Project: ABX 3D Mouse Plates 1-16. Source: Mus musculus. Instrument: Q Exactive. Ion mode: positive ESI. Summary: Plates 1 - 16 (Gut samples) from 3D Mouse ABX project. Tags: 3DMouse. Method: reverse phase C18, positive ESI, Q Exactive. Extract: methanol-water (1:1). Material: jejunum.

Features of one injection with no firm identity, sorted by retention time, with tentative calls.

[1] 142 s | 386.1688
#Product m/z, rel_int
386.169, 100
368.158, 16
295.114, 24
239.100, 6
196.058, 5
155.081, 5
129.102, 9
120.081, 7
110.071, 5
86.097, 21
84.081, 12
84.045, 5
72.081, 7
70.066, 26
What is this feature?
Losses from the precursor: H2O to 368.158. Low-mass fragments fit 129.102 C6H13N2O+, 120.081 C8H10N+, 110.071 C5H8N3+, 86.097 C5H12N+, 84.081 C5H10N+, 84.045 C4H6NO+, 72.081 C4H10N+, 70.066 C4H8N+. Often a marker: 120.081 (phenylalanine immonium), 110.071 (histidine immonium), 86.097 (leucine or isoleucine immonium); isomers are possible. Formula candidates: C18H25N3NaO5+, score 0.38. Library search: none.

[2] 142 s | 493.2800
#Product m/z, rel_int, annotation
493.283, 45, C28H37N4O4+ precursor
265.086, 11, C17H13O3+
251.071, 15, C16H11O3+
155.118, 11, C8H15N2O+
136.076, 11, C8H10NO+
129.102, 47, C6H13N2O+
110.072, 14, C5H8N3+
102.055, 7, C4H8NO2+
98.097, 17, C6H12N+
86.097, 62, C5H12N+
84.081, 48, C5H10N+
84.045, 28, C4H6NO+
72.081, 35, C4H10N+
70.066, 100, C4H8N+
What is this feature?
Ion formula probably C28H37N4O4+.
Ranked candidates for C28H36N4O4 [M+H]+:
  O=C1C2c3cc(ccc3OC2c2ccc(O)cc2)C2CC(O)=NCCCN1CCCCNCCCN2, p=21%
  other, p=79%

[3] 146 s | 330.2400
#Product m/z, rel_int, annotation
199.145, 24, C10H19N2O2+ (loss of C6H13NO2)
185.165, 5, C10H21N2O+ (loss of C6H11NO3)
171.149, 51, C9H19N2O+ (loss of C7H13NO3)
129.102, 15, C6H13N2O+
120.081, 11, C8H10N+
116.107, 5, C6H14NO+
110.071, 7, C5H8N3+
86.097, 41, C5H12N+
84.081, 18, C5H10N+
84.045, 7, C4H6NO+
72.081, 100, C4H10N+
70.066, 40, C4H8N+
What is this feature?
C16H32N3O4+; most likely C16H31N3O4 as [M+H]+. No structure assigned.
Ranked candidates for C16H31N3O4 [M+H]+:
  Val-Val-Ile, CCC(C)C(NC(=O)C(NC(=O)C(N)C(C)C)C(C)C)C(=O)O, p=11%
  other, p=89%

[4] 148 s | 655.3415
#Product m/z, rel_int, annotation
342.178, 18, 
314.171, 27, C14H24N3O5+
229.094, 30, 
212.067, 10, C8H10N3O4+
199.107, 39, C9H15N2O3+
171.113, 10, C8H15N2O2+
129.102, 22, C6H13N2O+
116.071, 17, C5H10NO2+
102.055, 9, C4H8NO2+
86.096, 23, C5H12N+
84.081, 23, C5H10N+
84.045, 19, C4H6NO+
72.081, 23, C4H10N+
70.065, 100, C4H8N+
What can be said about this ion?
Ion formula probably C28H47N8O10+.

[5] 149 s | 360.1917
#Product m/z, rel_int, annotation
245.128, 13, C14H17N2O2+ (loss of C5H9NO2)
217.134, 37, C13H17N2O+ (loss of C6H9NO3)
129.102, 28, C6H13N2O+
120.081, 17, C8H10N+
116.071, 14, C5H10NO2+
110.071, 11, C5H8N3+
102.055, 4, C4H8NO2+
86.097, 51, C5H12N+
84.081, 28, C5H10N+
84.045, 9, C4H6NO+
72.081, 17, C4H10N+
70.065, 100, C4H8N+
Identity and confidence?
C19H26N3O4+; most likely C19H25N3O4 as [M+H]+. No structure assigned.
Ranked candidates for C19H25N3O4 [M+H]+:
  Pro-Phe-Pro, O=C(NC(Cc1ccccc1)C(=O)N1CCCC1C(=O)O)C1CCCN1, p=49%
  Phe-Pro-Pro, NC(Cc1ccccc1)C(=O)N1CCCC1C(=O)N1CCCC1C(=O)O, p=6%
  other, p=45%

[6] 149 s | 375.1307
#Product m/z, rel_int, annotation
375.132, 63, C17H19N4O6+ precursor
357.121, 30, C17H17N4O5+ (loss of H2O)
285.098, 29, C14H13N4O3+ (loss of C3H6O3)
243.088, 100, C12H11N4O2+ (loss of C5H8O4)
129.103, 33, C6H13N2O+
110.071, 17, C5H8N3+
97.029, 29, C5H5O2+
86.097, 57, C5H12N+
85.029, 18, C4H5O2+
84.081, 36, C5H10N+
84.045, 17, C4H6NO+
73.029, 31, C3H5O2+
72.081, 26, C4H10N+
70.066, 66, C4H8N+
Which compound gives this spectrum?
Ion formula probably C17H19N4O6+. Likely class: Pteridines and derivatives.
Ranked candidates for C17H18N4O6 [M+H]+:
  Vitamin B2 aldehyde, Cc1cc2nc3c(=O)[nH]c(=O)nc-3n(CC(O)C(O)C(O)C=O)c2cc1C, p=27%
  Cc1cc2nc3c(=O)[nH]c(=O)nc-3n(CC3OC(O)C(O)C3O)c2cc1C, p=9%
  other, p=64%

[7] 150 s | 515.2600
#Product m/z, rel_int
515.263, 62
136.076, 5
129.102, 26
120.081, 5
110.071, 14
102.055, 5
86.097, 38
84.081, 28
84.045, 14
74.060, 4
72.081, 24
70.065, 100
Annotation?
Low-mass fragments fit 129.102 C6H13N2O+, 110.071 C5H8N3+, 86.097 C5H12N+, 84.081 C5H10N+, 84.045 C4H6NO+, 72.081 C4H10N+, 70.065 C4H8N+. Often a marker: 86.097 (leucine or isoleucine immonium), 84.081 (lysine or pipecolate immonium), 70.065 (proline immonium); isomers are possible. No formula scored well. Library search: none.

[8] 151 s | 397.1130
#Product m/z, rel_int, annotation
397.111, 31, C17H18N4NaO6+ precursor
307.080, 7, C14H12N4NaO3+ (loss of C3H6O3)
265.068, 31, C11H14NaO6+ (loss of C6H4N4)
136.076, 6, C8H10NO+
130.086, 7, C6H12NO2+
129.103, 40, C6H13N2O+
120.081, 43, C8H10N+
110.071, 36, C5H8N3+
86.097, 86, C5H12N+
84.081, 54, C5H10N+
84.044, 26, C4H6NO+
74.060, 7, C3H8NO+
72.081, 29, C4H10N+
70.066, 100, C4H8N+
What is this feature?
Ion formula probably C17H18N4NaO6+. Another ion of the same compound would help confirm this.

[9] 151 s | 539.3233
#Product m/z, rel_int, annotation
539.323, 8, C30H43N4O5+ precursor
147.044, 16, C9H7O2+
136.076, 8, C8H10NO+
129.138, 7, C7H17N2+
129.102, 29, C6H13N2O+
120.081, 6, C8H10N+
112.112, 8, C7H14N+
110.072, 7, C5H8N3+
86.097, 44, C5H12N+
84.081, 26, C5H10N+
84.045, 19, C4H6NO+
72.081, 29, C4H10N+
70.065, 100, C4H8N+
60.045, 6, C2H6NO+
What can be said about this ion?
C30H43N4O5+; most likely C30H42N4O5 as [M+H]+. No structure assigned. A better scan would help confirm this.

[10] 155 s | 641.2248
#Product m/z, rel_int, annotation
332.093, 8, 
231.062, 22, C8H11N2O6+
205.098, 12, C11H13N2O2+
185.056, 32, C7H9N2O4+
177.103, 34, C10H13N2O+
129.102, 38, C6H13N2O+
120.081, 67, C8H10N+
104.053, 100, C4H10NS+
86.097, 44, C5H12N+
84.081, 23, C5H10N+
84.045, 9, C4H6NO+
72.081, 28, C4H10N+
70.065, 94, C4H8N+
56.050, 27, C3H6N+
Annotation?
C26H37N6O11S+; most likely C26H36N6O11S as [M+H]+. No structure assigned.
Ranked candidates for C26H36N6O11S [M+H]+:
  CSCCC(NC(=O)C(CC(=O)O)NC(=O)C(N)CC(=O)O)C(=O)NCC(=O)NC(Cc1ccccc1)C(=O)NCC(=O)O (in silico), p=17%
  other, p=83%

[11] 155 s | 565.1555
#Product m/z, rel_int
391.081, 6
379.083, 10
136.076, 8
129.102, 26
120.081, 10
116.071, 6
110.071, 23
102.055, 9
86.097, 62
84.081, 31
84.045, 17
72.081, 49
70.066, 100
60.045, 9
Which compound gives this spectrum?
Low-mass fragments fit 136.076 C8H10NO+, 129.102 C6H13N2O+, 120.081 C8H10N+, 116.071 C5H10NO2+, 110.071 C5H8N3+, 102.055 C4H8NO2+, 86.097 C5H12N+, 84.081 C5H10N+, 84.045 C4H6NO+, 72.081 C4H10N+, 70.066 C4H8N+, 60.045 C2H6NO+. Often a marker: 110.071 (histidine immonium), 86.097 (leucine or isoleucine immonium), 84.081 (lysine or pipecolate immonium); isomers are possible. No formula scored well. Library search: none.

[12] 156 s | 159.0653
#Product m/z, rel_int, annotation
159.065, 53, C7H11O4+ precursor
153.956, 12, 
146.962, 14, 
135.946, 12, 
128.951, 21, 
117.055, 16, C5H9O3+ (loss of C2H2O)
107.951, 6, 
90.948, 7, 
88.969, 6, 
72.937, 7, 
72.045, 9, 
61.029, 15, C2H5O2+ (loss of C5H6O2)
57.034, 100, C3H5O+ (loss of C4H6O3)
55.935, 26, 
What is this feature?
Ion formula probably C7H11O4+.
Ranked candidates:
  Glyceryl diacetate, CC(=O)OCC(CO)OC(C)=O as [M+H-H2O]+, p=28%
  (3-acetyloxy-2-hydroxypropyl) acetate, CC(=O)OCC(O)COC(C)=O as [M+H-H2O]+, p=6%
  2-acetyloxyprop-1-enyl acetate, CC(=O)OC=C(C)OC(C)=O as [M+H]+, p=3%
  other, p=63%

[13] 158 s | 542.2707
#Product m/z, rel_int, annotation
458.229, 15, C24H32N3O6+ (loss of CH8O4)
313.176, 15, C15H25N2O5+
295.165, 17, C15H23N2O4+
279.171, 21, C15H23N2O3+
265.156, 31, C14H21N2O3+
221.129, 15, C12H17N2O2+
187.144, 21, C9H19N2O2+
129.102, 35, C6H13N2O+
120.081, 18, C8H10N+
86.097, 95, C5H12N+
84.081, 28, C5H10N+
84.045, 22, C4H6NO+
72.081, 25, C4H10N+
70.065, 100, C4H8N+
Identity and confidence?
C25H40N3O10+; most likely C25H39N3O10 as [M+H]+. No structure assigned.
Ranked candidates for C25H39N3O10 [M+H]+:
  CCC(C)C(NC(=O)C(NCC(=O)C(O)C(O)C(O)CO)C(C)O)C(=O)NC(Cc1ccccc1)C(=O)O (in silico), p=17%
  other, p=83%

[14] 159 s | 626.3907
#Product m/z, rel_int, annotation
328.223, 11, C16H30N3O4+
197.128, 16, C10H17N2O2+
186.124, 61, C8H16N3O2+
183.150, 11, C10H19N2O+
169.134, 34, C9H17N2O+
141.103, 5, C7H13N2O+
129.102, 98, C6H13N2O+
110.071, 12, C5H8N3+
101.071, 10, C4H9N2O+
86.097, 24, C5H12N+
84.081, 30, C5H10N+
84.044, 11, C4H6NO+
72.081, 12, C4H10N+
70.065, 100, C4H8N+
Identity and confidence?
C29H52N7O8+; most likely C29H51N7O8 as [M+H]+. No structure assigned.

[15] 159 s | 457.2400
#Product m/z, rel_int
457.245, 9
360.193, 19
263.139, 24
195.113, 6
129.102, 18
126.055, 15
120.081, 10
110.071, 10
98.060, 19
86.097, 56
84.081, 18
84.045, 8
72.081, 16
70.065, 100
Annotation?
Low-mass fragments fit 129.102 C6H13N2O+, 126.055 C6H8NO2+, 120.081 C8H10N+, 110.071 C5H8N3+, 98.060 C5H8NO+, 86.097 C5H12N+, 84.081 C5H10N+, 84.045 C4H6NO+, 72.081 C4H10N+, 70.065 C4H8N+. Often a marker: 86.097 (leucine or isoleucine immonium), 84.081 (lysine or pipecolate immonium), 70.065 (proline immonium); isomers are possible. Formula candidates: C19H33N6O7+, score 0.22. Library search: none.

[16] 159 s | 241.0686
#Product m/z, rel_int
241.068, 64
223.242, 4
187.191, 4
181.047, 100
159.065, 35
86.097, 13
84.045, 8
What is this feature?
Losses from the precursor: C2H4O2 to 181.047. Low-mass fragments fit 84.045 C4H6NO+. No formula scored well. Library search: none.

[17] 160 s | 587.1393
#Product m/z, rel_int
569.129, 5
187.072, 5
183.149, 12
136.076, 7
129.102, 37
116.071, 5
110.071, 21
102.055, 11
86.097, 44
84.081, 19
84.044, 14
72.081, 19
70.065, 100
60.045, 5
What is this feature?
Low-mass fragments fit 136.076 C8H10NO+, 116.071 C5H10NO2+, 110.071 C5H8N3+, 102.055 C4H8NO2+, 86.097 C5H12N+, 84.081 C5H10N+, 84.044 C4H6NO+, 72.081 C4H10N+, 70.065 C4H8N+. Often a marker: 110.071 (histidine immonium), 86.097 (leucine or isoleucine immonium), 84.081 (lysine or pipecolate immonium); isomers are possible. No formula scored well. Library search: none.

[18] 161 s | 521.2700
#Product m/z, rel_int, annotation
521.270, 15, C22H38N6NaO7+ precursor
183.149, 6, C10H19N2O+
136.075, 5, C8H10NO+
129.102, 35, C6H13N2O+
120.081, 24, C8H10N+
110.072, 21, C5H8N3+
104.053, 5, 
102.055, 12, C4H8NO2+
86.097, 69, C5H12N+
84.081, 25, C5H10N+
84.045, 13, C4H6NO+
74.061, 10, C3H8NO+
72.081, 26, C4H10N+
70.066, 100, C4H8N+
Best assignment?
Ion formula probably C22H38N6NaO7+. Another ion of the same compound would help confirm this.

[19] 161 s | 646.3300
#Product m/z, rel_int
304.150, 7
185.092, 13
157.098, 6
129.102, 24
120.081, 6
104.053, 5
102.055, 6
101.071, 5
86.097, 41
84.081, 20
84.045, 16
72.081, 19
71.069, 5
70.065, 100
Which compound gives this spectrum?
Low-mass fragments fit 157.098 C7H13N2O2+, 129.102 C6H13N2O+, 120.081 C8H10N+, 102.055 C4H8NO2+, 101.071 C4H9N2O+, 86.097 C5H12N+, 84.081 C5H10N+, 84.045 C4H6NO+, 72.081 C4H10N+, 70.065 C4H8N+. Often a marker: 86.097 (leucine or isoleucine immonium), 84.081 (lysine or pipecolate immonium), 84.045 (glutamate or glutamine fragment); isomers are possible. No formula scored well. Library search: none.

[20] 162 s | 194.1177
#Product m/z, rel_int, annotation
194.118, 100, C11H16NO2+ precursor
135.044, 72, C8H7O2+ (loss of C3H9N)
58.066, 22, C3H8N+ (loss of C8H8O2)
Best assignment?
Tentatively (4-carboxyphenyl)methyl-trimethylazanium, C[N+](C)(C)Cc1ccc(C(=O)O)cc1 (C11H16NO2, [M]+).
Ranked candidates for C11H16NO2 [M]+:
  (4-carboxyphenyl)methyl-trimethylazanium, C[N+](C)(C)Cc1ccc(C(=O)O)cc1, p=58%
  (3-carboxyphenyl)methyl-trimethylazanium, C[N+](C)(C)Cc1cccc(C(=O)O)c1, p=6%
  other, p=36%

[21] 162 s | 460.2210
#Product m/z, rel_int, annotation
460.221, 100, C25H31N3NaO4+ precursor
314.184, 15, C16H25N3NaO2+ (loss of C9H6O2)
169.026, 7, C9H6NaO2+
136.076, 3, C8H10NO+
129.102, 15, C6H13N2O+
120.081, 5, C8H10N+
110.071, 8, C5H8N3+
102.055, 5, C4H8NO2+
86.097, 31, C5H12N+
84.081, 18, C5H10N+
84.045, 7, C4H6NO+
72.081, 12, C4H10N+
70.065, 28, C4H8N+
60.045, 2, C2H6NO+
What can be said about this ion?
C25H31N3NaO4+; most likely C25H31N3O4 as [M+Na]+. No structure assigned.
Ranked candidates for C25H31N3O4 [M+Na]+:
  Dicoumaroyl Spermidine, O=C(C=Cc1ccc(O)cc1)NCCCCNCCCNC(=O)C=Cc1ccc(O)cc1, p=14%
  O=C1CC(c2ccc(O)cc2)NCCCN(C(=O)C=Cc2ccc(O)cc2)CCCCN1, p=13%
  Lunarine, O=C1CCC23C=CC(=O)NCCCCNCCCNC(=O)C=Cc4ccc(c2c4)OC3C1, p=8%
  other, p=65%

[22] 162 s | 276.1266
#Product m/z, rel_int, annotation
276.126, 100, C12H22NO4S+ precursor
259.099, 17, C12H19O4S+ (loss of NH3)
258.116, 22, C12H20NO3S+ (loss of H2O)
230.121, 39, C11H20NO2S+ (loss of CH2O2)
212.111, 57, C11H18NOS+ (loss of CH2O2 + H2O)
195.084, 20, C11H15OS+ (loss of CH7NO3)
172.133, 17, C9H18NO2+ (loss of C3H4O2S)
154.123, 42, C9H16NO+ (loss of C3H6O3S)
132.012, 48, C4H6NO2S+ (loss of C8H16O2)
109.101, 26, C8H13+ (loss of C4H9NO4S)
97.011, 37, C5H5S+ (loss of C7H17NO4)
93.070, 29, C7H9+ (loss of C5H13NO4S)
86.006, 24, C3H4NS+ (loss of C9H18O4)
76.022, 14, C2H6NS+
Annotation?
Tentatively 2-(7-carboxyheptyl)-1,3-thiazolidine-4-carboxylic acid, O=C(O)CCCCCCCC1NC(C(=O)O)CS1 (C12H21NO4S, [M+H]+).
Ranked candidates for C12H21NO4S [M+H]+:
  2-(7-carboxyheptyl)-1,3-thiazolidine-4-carboxylic acid, O=C(O)CCCCCCCC1NC(C(=O)O)CS1, p=68%
  other, p=32%

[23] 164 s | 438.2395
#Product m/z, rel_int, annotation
438.237, 34, C25H32N3O4+ precursor
292.202, 79, C16H26N3O2+ (loss of C9H6O2)
275.176, 26, C16H23N2O2+ (loss of C9H9NO2)
221.128, 14, C12H17N2O2+
204.102, 100, C12H14NO2+
147.044, 99, C9H7O2+
129.102, 27, C6H13N2O+
120.081, 19, C8H10N+
110.072, 16, C5H8N3+
86.097, 40, C5H12N+
84.081, 21, C5H10N+
84.045, 10, C4H6NO+
72.081, 51, C4H10N+
70.066, 47, C4H8N+
Best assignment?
Tentatively Dicoumaroyl Spermidine, O=C(C=Cc1ccc(O)cc1)NCCCCNCCCNC(=O)C=Cc1ccc(O)cc1 (C25H31N3O4, [M+H]+).
Ranked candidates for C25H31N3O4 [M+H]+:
  Dicoumaroyl Spermidine, O=C(C=Cc1ccc(O)cc1)NCCCCNCCCNC(=O)C=Cc1ccc(O)cc1, p=51%
  O=C1CC(c2ccc(O)cc2)NCCCN(C(=O)C=Cc2ccc(O)cc2)CCCCN1, p=9%
  O=C1CC(c2ccc(O)cc2)NCCCCN(C(=O)C=Cc2ccc(O)cc2)CCCN1 (in silico), p=3%
  other, p=37%

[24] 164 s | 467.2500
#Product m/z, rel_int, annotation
318.696, 13, 
267.135, 6, C13H19N2O4+
201.124, 13, C9H17N2O3+
173.129, 43, C8H17N2O2+
129.102, 37, C6H13N2O+
120.081, 97, C8H10N+
110.071, 21, C5H8N3+
88.039, 7, C3H6NO2+
86.097, 77, C5H12N+
84.081, 41, C5H10N+
84.045, 15, C4H6NO+
74.060, 12, C3H8NO+
72.081, 28, C4H10N+
70.065, 100, C4H8N+
Which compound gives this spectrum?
C22H35N4O7+; most likely C22H34N4O7 as [M+H]+. No structure assigned.

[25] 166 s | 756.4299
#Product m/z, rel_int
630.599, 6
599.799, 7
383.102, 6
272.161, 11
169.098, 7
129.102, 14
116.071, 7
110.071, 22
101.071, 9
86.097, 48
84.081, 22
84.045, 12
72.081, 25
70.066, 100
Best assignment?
Low-mass fragments fit 169.098 C8H13N2O2+, 116.071 C5H10NO2+, 110.071 C5H8N3+, 101.071 C4H9N2O+, 86.097 C5H12N+, 84.081 C5H10N+, 84.045 C4H6NO+, 72.081 C4H10N+, 70.066 C4H8N+. Often a marker: 110.071 (histidine immonium), 86.097 (leucine or isoleucine immonium), 84.081 (lysine or pipecolate immonium); isomers are possible. No formula scored well. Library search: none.

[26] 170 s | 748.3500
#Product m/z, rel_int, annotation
312.824, 5, 
300.946, 5, 
277.317, 4, 
201.123, 5, 
173.129, 6, C8H17N2O2+
129.102, 11, C6H13N2O+
110.071, 10, C5H8N3+
102.055, 5, C4H8NO2+
86.097, 45, C5H12N+
84.081, 21, C5H10N+
84.044, 9, C4H6NO+
72.081, 21, C4H10N+
70.066, 100, C4H8N+
What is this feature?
Ion formula probably C32H51N7NaO12+. Another ion of the same compound would help confirm this.

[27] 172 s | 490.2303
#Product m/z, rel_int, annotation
490.231, 100, C26H33N3NaO5+ precursor
314.183, 19, 
201.123, 7, C9H17N2O3+
199.037, 16, C10H8NaO3+
136.076, 7, C8H10NO+
129.102, 22, C6H13N2O+
120.081, 11, C8H10N+
110.071, 11, C5H8N3+
102.055, 8, C4H8NO2+
86.097, 38, C5H12N+
84.081, 19, C5H10N+
84.044, 10, C4H6NO+
72.081, 20, C4H10N+
70.066, 52, C4H8N+
Best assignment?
C26H33N3NaO5+; most likely C26H33N3O5 as [M+Na]+. No structure assigned. Another ion of the same compound would help confirm this.

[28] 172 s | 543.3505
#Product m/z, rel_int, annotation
299.172, 9, C13H23N4O4+
271.177, 6, C12H23N4O3+
227.176, 9, C12H23N2O2+
199.181, 20, C11H23N2O+
186.087, 14, C7H12N3O3+
141.066, 8, C6H9N2O2+
129.102, 16, C6H13N2O+
120.081, 6, C8H10N+
110.072, 11, C5H8N3+
86.097, 100, C5H12N+
84.081, 13, C5H10N+
84.045, 8, C4H6NO+
72.081, 20, C4H10N+
70.066, 45, C4H8N+
Which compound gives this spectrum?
C25H47N6O7+; most likely C25H46N6O7 as [M+H]+. No structure assigned. A better scan would help confirm this.

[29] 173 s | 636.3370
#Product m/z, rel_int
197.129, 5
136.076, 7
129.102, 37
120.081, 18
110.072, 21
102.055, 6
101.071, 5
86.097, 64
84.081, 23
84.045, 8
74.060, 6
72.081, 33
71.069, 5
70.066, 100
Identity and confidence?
Low-mass fragments fit 129.102 C6H13N2O+, 120.081 C8H10N+, 110.072 C5H8N3+, 102.055 C4H8NO2+, 101.071 C4H9N2O+, 86.097 C5H12N+, 84.081 C5H10N+, 84.045 C4H6NO+, 74.060 C3H8NO+, 72.081 C4H10N+, 70.066 C4H8N+. Often a marker: 120.081 (phenylalanine immonium), 110.072 (histidine immonium), 86.097 (leucine or isoleucine immonium); isomers are possible. No formula scored well. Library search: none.
